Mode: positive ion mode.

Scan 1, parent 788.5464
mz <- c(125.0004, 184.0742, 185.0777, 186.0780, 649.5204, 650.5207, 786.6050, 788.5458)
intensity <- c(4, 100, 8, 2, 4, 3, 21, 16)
label <- c("C2H6O4P+", "C12H10NO+", NA, NA, NA, NA, NA, "precursor")
Result: Probably PS 36:2, C42H78NO10P, as [M+H]+. Eluted at 11.2 min.

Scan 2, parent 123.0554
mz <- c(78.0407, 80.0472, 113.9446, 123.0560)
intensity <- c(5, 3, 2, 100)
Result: Ion C6H7N2O+, likely [M+H]+ of C6H6N2O; structure open. Eluted at 11.3 min.

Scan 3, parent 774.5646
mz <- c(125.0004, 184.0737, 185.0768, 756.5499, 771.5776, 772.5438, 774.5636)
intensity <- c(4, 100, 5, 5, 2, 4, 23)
label <- c(NA, "C5H15NO4P+", NA, "C42H79NO8P+ (H2O lost)", NA, NA, "precursor")
Result: Ion C42H81NO9P+, likely [M+H]+ of C42H80NO9P; structure open. Likely class: Glycerophospholipids. Eluted at 11.5 min.

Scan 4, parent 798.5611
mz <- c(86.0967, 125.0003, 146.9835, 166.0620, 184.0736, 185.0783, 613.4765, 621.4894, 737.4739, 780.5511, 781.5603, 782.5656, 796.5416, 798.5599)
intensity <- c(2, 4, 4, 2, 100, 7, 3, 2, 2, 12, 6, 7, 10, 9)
label <- c(NA, "C2H6O4P+", NA, NA, "C5H15NO4P+", NA, NA, NA, NA, "C44H79NO8P+ (H2O lost)", NA, NA, NA, "precursor")
Result: Probably PC 36:4;O, C44H80NO9P, as [M+H]+. Eluted at 11.7 min.

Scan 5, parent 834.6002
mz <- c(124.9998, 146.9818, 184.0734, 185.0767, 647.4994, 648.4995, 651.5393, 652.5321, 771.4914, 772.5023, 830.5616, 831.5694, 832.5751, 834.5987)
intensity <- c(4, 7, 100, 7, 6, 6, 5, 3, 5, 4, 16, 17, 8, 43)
label <- c(NA, NA, "C5H15NO4P+", NA, "C36H72O7P+", NA, NA, NA, NA, NA, NA, NA, NA, "precursor")
Result: Probably PC 40:6, C48H84NO8P, as [M+H]+. Eluted at 12.4 min.

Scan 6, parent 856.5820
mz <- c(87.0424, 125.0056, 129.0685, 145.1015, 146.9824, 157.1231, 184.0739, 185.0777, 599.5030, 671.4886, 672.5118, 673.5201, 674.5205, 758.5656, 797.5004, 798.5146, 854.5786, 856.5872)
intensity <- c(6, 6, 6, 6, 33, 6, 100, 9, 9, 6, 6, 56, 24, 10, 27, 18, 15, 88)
label <- c(NA, NA, "C10H9+", "C11H13+", "C2H5NaO4P+", NA, NA, NA, NA, NA, NA, "C45H69O4+", NA, NA, NA, "C45H76NaO8P+•", NA, "precursor")
Result: Ion formula probably C48H84NNaO8P+. Likely class: Glycerophospholipids. Eluted at 12.5 min.

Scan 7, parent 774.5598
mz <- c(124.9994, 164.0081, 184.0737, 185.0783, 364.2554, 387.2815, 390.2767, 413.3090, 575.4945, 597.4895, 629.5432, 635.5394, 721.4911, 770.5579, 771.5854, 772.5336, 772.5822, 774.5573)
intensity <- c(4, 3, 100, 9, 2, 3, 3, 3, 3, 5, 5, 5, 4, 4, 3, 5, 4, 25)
label <- c(NA, NA, "C5H15NO4P+", NA, NA, NA, NA, NA, NA, "C39H65O4+", NA, NA, NA, NA, NA, NA, NA, "precursor")
Result: Probably PC 34:2;O, C42H80NO9P, as [M+H]+. Eluted at 12.6 min.

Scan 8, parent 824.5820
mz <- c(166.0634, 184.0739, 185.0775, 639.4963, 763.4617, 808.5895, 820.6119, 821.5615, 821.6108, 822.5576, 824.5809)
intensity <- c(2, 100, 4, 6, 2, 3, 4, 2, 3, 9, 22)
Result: Ion C46H83NO9P+, likely [M+H]+ of C46H82NO9P; structure open. Likely class: Glycerophospholipids. Eluted at 12.7 min.

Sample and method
Species: Mus musculus
MS platform: Bruker impact HD (Q-TOF)
Study design: Maternal and fetal metabolites of pregnant mice at embryonic day 16.5 were profiled by LC-MS.
Sample metadata: time: embryonic day 16.5
Title: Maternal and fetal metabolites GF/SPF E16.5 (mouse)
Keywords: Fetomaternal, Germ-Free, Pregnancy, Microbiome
